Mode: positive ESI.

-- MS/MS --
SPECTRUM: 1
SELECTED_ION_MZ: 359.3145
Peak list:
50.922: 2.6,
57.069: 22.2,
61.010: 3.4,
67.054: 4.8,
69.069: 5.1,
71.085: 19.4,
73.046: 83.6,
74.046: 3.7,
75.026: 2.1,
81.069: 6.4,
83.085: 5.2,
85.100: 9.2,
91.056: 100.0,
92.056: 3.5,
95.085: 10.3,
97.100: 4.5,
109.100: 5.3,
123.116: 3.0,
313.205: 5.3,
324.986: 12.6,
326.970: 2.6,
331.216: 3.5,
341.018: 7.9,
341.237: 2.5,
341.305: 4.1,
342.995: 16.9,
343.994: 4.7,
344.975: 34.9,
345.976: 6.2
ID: The ion is C21H43O4+. Some main peaks are unassigned, so the spectrum may be mixed. It comes off at 4.4 min.

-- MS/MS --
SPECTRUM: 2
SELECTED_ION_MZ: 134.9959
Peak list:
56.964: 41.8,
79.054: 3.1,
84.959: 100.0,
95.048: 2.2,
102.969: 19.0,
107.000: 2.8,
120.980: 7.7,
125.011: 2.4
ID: Likely calcium adduct ion: CaC2H7O4+. (p = 0.78). It comes off at 4.3 min.

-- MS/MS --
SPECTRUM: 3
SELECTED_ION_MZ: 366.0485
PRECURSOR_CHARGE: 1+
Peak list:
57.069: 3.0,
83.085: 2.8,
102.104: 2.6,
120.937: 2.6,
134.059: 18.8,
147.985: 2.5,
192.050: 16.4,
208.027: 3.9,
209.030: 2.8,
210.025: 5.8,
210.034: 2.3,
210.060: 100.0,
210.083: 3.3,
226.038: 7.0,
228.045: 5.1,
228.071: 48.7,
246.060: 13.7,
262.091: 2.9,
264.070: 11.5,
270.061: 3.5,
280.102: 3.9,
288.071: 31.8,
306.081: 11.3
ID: Unknown. It comes off at 4.4 min.

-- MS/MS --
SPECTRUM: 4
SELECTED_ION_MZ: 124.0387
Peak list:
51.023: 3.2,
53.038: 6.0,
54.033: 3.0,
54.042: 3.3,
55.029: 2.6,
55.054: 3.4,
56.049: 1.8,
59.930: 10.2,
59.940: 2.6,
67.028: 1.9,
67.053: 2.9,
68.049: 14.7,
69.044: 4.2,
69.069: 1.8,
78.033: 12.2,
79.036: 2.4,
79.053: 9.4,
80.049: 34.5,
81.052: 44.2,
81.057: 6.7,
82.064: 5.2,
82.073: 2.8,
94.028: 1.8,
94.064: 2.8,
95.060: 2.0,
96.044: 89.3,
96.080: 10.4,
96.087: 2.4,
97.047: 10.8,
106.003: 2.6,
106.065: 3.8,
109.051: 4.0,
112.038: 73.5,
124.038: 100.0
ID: Likely formula C6H5NO2 ([M+H]+, ion C6H6NO2+). (p = 0.81). It comes off at 4.4 min.
Peak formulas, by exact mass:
- 124.038 = C6H6NO2+ precursor
- 96.044 = C5H6NO+ loss of CO
- 80.049 = C5H6N+ loss of CO2
- 78.033 = C5H4N+ loss of CH2O2
- 68.049 = C4H6N+ loss of C2O2
- 53.038 = C4H5+ loss of C2HNO2

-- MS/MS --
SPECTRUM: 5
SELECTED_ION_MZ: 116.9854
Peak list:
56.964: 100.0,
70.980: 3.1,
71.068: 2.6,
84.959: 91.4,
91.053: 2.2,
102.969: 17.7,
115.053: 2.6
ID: Likely inorganic or metal-containing ion. (p = 0.80). It comes off at 4.4 min.

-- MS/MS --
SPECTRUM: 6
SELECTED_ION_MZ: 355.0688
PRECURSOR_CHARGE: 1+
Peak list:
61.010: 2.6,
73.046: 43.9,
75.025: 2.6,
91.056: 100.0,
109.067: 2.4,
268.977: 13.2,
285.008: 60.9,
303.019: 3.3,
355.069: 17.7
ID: Likely siloxane background ion. (p = 0.95). It comes off at 4.4 min.

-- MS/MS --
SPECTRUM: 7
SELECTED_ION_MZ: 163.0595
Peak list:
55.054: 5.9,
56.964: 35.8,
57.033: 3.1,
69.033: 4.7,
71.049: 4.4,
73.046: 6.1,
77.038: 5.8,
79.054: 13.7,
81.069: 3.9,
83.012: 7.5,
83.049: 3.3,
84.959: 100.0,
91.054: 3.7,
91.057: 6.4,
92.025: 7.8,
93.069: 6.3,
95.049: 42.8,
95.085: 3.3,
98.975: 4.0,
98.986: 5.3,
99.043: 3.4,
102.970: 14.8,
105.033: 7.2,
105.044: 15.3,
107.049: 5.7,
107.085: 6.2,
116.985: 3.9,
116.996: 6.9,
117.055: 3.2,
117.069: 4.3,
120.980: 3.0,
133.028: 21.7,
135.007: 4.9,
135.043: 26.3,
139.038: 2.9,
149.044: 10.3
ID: Ion formula probably C6H11O5+. Some main peaks are unassigned, so the spectrum may be mixed. It comes off at 4.3 min.

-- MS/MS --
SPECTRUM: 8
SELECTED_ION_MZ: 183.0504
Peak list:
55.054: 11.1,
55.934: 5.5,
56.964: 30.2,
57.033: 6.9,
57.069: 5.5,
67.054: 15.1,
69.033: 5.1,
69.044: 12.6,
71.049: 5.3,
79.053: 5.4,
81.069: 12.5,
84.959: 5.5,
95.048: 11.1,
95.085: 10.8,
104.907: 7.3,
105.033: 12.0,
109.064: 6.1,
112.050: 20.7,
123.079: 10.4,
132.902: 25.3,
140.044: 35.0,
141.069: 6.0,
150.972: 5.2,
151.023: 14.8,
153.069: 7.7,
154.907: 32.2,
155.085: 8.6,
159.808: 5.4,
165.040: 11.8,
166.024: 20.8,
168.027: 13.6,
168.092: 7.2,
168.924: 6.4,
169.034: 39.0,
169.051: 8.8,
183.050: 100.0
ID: Likely formula C6H6N4O3 ([M+H]+, ion C6H7N4O3+). It comes off at 4.4 min.

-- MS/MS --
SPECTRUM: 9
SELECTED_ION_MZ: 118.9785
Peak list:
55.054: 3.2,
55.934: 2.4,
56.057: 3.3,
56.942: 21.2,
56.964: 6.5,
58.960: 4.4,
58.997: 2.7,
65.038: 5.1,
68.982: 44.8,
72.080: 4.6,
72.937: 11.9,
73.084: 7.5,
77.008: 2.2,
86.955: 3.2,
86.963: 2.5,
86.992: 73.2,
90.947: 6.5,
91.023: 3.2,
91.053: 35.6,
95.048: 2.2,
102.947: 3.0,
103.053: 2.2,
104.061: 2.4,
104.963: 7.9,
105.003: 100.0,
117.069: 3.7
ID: Likely iron adduct ion: FeC2H7O2+. (p = 0.97). It comes off at 4.4 min.

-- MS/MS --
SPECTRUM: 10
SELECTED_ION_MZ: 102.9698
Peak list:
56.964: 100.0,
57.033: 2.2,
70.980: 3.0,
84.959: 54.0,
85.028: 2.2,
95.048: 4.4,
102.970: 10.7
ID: Likely calcium adduct ion: CaCH3O3+. (p = 0.91). It comes off at 4.4 min.

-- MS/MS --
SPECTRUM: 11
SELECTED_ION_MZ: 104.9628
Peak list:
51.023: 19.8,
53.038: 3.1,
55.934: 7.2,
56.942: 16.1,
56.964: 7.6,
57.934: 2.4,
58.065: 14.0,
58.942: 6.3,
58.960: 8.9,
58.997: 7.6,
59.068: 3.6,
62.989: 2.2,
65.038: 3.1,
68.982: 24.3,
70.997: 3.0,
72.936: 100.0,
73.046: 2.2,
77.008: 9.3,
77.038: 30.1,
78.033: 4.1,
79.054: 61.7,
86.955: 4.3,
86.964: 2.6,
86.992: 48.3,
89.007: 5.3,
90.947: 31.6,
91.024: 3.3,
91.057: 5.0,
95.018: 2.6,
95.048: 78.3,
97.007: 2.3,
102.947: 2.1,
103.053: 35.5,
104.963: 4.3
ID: Mass differences fit CH4O to 72.936. It comes off at 4.4 min.

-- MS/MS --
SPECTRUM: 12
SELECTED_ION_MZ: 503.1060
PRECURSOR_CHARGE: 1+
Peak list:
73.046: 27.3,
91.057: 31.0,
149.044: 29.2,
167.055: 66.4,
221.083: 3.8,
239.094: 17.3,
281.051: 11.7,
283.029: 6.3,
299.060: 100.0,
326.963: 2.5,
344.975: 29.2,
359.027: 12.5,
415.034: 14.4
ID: Low-mass fragments fit 167.055 C6H7N4O2+, 149.044 C6H5N4O+. It comes off at 4.4 min.

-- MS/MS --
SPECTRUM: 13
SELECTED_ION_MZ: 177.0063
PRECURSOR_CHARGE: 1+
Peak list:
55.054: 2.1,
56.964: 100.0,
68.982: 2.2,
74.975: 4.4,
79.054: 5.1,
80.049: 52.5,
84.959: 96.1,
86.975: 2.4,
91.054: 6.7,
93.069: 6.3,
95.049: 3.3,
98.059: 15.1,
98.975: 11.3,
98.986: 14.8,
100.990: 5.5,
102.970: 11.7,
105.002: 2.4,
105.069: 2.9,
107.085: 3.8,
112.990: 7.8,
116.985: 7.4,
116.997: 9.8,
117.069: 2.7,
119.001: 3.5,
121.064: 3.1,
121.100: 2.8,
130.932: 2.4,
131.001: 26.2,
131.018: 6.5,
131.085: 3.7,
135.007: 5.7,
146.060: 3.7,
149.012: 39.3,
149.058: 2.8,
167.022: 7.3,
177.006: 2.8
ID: Likely calcium adduct ion: CaC4H9O5+. (p = 0.90). It comes off at 4.3 min.

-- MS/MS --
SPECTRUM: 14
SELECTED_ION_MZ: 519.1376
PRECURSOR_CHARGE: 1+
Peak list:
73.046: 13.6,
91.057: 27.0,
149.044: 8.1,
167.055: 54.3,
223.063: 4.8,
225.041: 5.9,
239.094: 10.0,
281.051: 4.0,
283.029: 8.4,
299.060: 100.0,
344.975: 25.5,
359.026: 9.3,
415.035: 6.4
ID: Likely siloxane background ion. (p = 0.95). It comes off at 4.4 min.

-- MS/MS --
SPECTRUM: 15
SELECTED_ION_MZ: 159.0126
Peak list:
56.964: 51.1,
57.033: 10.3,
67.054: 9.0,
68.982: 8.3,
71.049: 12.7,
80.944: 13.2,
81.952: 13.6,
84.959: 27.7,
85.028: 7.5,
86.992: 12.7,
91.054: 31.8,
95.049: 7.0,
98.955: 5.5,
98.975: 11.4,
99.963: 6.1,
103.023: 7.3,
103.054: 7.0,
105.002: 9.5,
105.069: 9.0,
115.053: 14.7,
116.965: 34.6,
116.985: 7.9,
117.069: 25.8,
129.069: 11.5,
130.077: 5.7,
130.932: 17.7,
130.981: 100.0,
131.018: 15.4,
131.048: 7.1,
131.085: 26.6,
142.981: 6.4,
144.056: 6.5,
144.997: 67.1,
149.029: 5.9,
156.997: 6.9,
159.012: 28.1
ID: Mass differences fit CO to 131.018, C2H4 to 130.981, C3H6 to 116.965. Low-mass fragments fit 85.028 C4H5O2+, 57.033 C3H5O+. It comes off at 4.4 min.

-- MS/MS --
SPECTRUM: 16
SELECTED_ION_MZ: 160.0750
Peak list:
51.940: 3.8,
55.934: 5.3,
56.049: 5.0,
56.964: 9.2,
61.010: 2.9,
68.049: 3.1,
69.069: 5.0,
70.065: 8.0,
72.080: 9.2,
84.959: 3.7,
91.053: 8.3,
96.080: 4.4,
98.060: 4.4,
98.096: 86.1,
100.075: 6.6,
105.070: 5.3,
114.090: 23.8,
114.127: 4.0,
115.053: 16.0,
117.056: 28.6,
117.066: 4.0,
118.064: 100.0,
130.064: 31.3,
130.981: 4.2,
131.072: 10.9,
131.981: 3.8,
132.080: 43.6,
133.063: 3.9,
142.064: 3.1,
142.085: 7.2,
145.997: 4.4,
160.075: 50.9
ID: Likely Indole-3-acetaldehyde, O=CCc1c[nH]c2ccccc12 or a close isomer (C10H9NO, [M+H]+). (p = 0.72). It comes off at 4.4 min.
Peak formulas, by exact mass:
- 160.075 = C10H10NO+ precursor
- 132.080 = C9H10N+ loss of CO
- 131.072 = C9H9N+•
- 130.064 = C9H8N+ loss of CH2O
- 118.064 = C8H8N+ loss of C2H2O
- 117.056 = C8H7N+•
- 115.053 = C9H7+ loss of CH3NO
- 105.070 = C8H9+ loss of C2HNO
- 91.053 = C7H7+ loss of C3H3NO
- 56.049 = C3H6N+ loss of C7H4O
Candidates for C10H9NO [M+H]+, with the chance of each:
- Indole-3-acetaldehyde, O=CCc1c[nH]c2ccccc12 0.38
- not listed 0.62

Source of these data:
Sample origin: Homo sapiens
MS platform: Orbitrap Fusion Lumos
Study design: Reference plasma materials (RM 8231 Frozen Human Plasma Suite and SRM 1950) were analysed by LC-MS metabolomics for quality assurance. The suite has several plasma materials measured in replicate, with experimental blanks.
Group: suite 2 material B
Extract: cold ethanol protein precipitation
Material: plasma (NIST RM 8231 suite)
Method: C18 HSS T3, positive mode
Dataset: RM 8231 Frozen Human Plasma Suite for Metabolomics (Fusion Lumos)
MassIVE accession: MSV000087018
